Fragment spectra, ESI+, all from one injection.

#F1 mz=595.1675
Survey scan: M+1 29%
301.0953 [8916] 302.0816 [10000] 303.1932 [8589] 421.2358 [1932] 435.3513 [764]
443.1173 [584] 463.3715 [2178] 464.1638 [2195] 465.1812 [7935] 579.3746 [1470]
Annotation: The ion is C27H31O15+. This scan alone may not settle the call. Much of the strong signal is not assigned to this ion. RT = 46.7 min Collision energy 35.

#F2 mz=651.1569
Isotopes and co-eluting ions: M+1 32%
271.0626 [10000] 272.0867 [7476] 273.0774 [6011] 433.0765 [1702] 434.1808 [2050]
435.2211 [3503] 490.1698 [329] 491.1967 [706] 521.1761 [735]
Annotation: Best ion formula, uncertain: C29H31O17+. This scan alone may not settle the call. RT = 46.7 min Collision energy 35.

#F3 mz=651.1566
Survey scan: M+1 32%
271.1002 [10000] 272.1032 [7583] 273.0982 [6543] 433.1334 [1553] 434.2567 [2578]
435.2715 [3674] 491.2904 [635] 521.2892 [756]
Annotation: Best ion formula, uncertain: C29H31O17+. This scan alone may not settle the call. RT = 46.8 min Collision energy 35.

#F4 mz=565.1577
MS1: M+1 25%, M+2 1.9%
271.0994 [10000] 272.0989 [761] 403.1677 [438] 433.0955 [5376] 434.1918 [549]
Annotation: Best ion formula, uncertain: C26H29O14+. This scan alone may not settle the call. Much of the strong signal is not assigned to this ion. RT = 46.8 min Collision energy 35.

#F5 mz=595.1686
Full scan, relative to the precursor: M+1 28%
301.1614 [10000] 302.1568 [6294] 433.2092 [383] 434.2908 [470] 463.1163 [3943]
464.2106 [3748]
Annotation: The ion is C27H31O15+. This scan alone may not settle the call. Much of the strong signal is not assigned to this ion. RT = 47.0 min Collision energy 35.

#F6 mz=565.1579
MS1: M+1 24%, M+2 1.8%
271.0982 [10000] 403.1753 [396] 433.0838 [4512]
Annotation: Best ion formula, uncertain: C26H29O14+. This scan alone may not settle the call. RT = 46.7 min Collision energy 35.

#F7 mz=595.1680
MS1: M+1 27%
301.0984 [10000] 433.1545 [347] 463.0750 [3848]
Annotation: Best ion formula, uncertain: C27H31O15+. This scan alone may not settle the call. RT = 47.1 min Collision energy 35.

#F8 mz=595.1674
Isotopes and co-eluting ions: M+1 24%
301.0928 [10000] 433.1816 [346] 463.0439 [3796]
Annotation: Best ion formula, uncertain: C27H31O15+. This scan alone may not settle the call. RT = 47.0 min Collision energy 35.
Annotated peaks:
- 301.0928 C13H17O8+

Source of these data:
Listed for the study as a whole: Petroselinum crispum, blank sample
Instrument: LTQ-FT (Thermo Fisher Scientific)
Sample metadata: treatment: cultivation shelf grown, 34S labeled; tissue: shoot; cultivar: Paramount
Dataset: LC-MS analysis of parsley
